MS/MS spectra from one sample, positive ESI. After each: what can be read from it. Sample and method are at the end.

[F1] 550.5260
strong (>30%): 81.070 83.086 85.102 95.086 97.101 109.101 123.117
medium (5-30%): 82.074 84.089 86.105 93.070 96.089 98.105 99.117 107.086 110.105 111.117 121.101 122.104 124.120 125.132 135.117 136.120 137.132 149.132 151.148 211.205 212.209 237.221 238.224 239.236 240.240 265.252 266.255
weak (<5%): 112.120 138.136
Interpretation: Small ions: 151.148 C11H19+, 149.132 C11H17+, 137.132 C10H17+, 135.117 C10H15+, 125.132 C9H17+, 123.117 C9H15+, 121.101 C9H13+, 111.117 C8H15+, 109.101 C8H13+, 107.086 C8H11+, 99.117 C7H15+, 97.101 C7H13+, 95.086 C7H11+, 93.070 C7H9+, 85.102 C6H13+, 83.086 C6H11+, 81.070 C6H9+. Formula: undetermined. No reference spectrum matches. The spectrum may be mixed. Elutes at 17.6 min. CE 25.

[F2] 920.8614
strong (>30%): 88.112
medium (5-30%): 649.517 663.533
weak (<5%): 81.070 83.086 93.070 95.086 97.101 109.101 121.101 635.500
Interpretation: Tentative composition C58H114NO6+. The call may need more than this one scan. Confidence 0.51. Elutes at 17.6 min. CE 25.

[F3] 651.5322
strong (>30%): 651.533 [precursor]
medium (5-30%): 79.055 [C6H7+] 81.070 [C6H9+] 83.086 [C6H11+] 91.054 [C7H7+] 93.070 [C7H9+] 95.086 [C7H11+] 97.101 [C7H13+] 105.070 [C8H9+] 107.086 [C8H11+] 109.101 [C8H13+] 117.070 [C9H9+] 119.085 [C9H11+] 121.101 [C9H13+] 131.085 [C10H11+] 133.101 [C10H13+] 135.117 [C10H15+] 145.101 [C11H13+] 159.117 [C12H15+] 265.252 [C18H33O+]
weak (<5%): 85.102 [C6H13+] 111.117 [C8H15+] 123.117 [C9H15+] 129.070 [C10H9+] 143.085 [C11H11+] 147.116 [C11H15+] 149.132 [C11H17+] 157.101 [C12H13+] 161.132 [C12H17+] 171.116 [C13H15+] 173.132 [C13H17+] 185.132 [C14H17+] 201.163 [C15H21+] 247.241 [C18H31+] 313.275 [C19H37O3+] 339.289 [C21H39O3+]
Interpretation: Tentative composition C43H71O4+. Elutes at 17.6 min. CE 25.

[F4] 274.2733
strong (>30%): 274.273 [precursor]
weak (<5%): 106.086 [C4H12NO2+] 256.263 [C16H34NO+ (loss of H2O)]
Interpretation: Ion formula C16H36NO2+; adduct and structure open. This ion alone may not settle the call. Confidence 0.98. Elutes at 17.6 min. CE 25.

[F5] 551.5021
strong (>30%): 551.502 [precursor]
medium (5-30%): 81.070 [C6H9+] 83.086 [C6H11+] 85.101 [C6H13+] 95.086 [C7H11+] 97.101 [C7H13+] 109.101 [C8H13+] 123.117 [C9H15+] 239.236 [C16H31O+]
weak (<5%): 99.117 [C7H15+] 111.117 [C8H15+] 113.132 125.133 [C9H17+] 127.148 137.132 [C10H17+] 139.148 151.148 [C11H19+] 165.163 179.179 221.226 [C16H29+]
Interpretation: Ion formula C35H67O4+; adduct and structure open. Confidence 1.00. Elutes at 17.6 min. CE 25.

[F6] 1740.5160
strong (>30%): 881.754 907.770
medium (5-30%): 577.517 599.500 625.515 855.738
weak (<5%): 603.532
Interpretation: Ion formula C110H204NaO12+; adduct and structure open. This ion alone may not settle the call. Some main peaks are unassigned, so the spectrum may be mixed. Elutes at 17.6 min. CE 25.

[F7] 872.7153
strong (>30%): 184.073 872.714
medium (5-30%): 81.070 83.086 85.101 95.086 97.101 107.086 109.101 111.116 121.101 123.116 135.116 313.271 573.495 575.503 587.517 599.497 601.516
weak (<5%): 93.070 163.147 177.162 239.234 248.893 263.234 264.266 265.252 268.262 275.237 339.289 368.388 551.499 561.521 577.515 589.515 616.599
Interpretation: Small ions: 123.116 C9H15+, 121.101 C9H13+, 111.116 C8H15+, 109.101 C8H13+, 107.086 C8H11+, 97.101 C7H13+, 95.086 C7H11+, 93.070 C7H9+, 85.101 C6H13+, 83.086 C6H11+, 81.070 C6H9+. Formula: undetermined. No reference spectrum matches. Elutes at 17.6 min. CE 25.

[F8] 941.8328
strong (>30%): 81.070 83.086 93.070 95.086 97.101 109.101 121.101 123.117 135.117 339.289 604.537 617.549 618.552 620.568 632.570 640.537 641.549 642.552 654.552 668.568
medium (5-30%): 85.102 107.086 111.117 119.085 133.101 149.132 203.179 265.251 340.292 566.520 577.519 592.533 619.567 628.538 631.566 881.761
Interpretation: Ion formula C60H110NO6+; adduct and structure open. The selected precursor is its M+1 isotope peak. Confidence 0.96. Elutes at 17.6 min. CE 25.

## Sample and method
Organism: Homo sapiens
Instrument: ABI Sciex 6600 TripleTOF
Run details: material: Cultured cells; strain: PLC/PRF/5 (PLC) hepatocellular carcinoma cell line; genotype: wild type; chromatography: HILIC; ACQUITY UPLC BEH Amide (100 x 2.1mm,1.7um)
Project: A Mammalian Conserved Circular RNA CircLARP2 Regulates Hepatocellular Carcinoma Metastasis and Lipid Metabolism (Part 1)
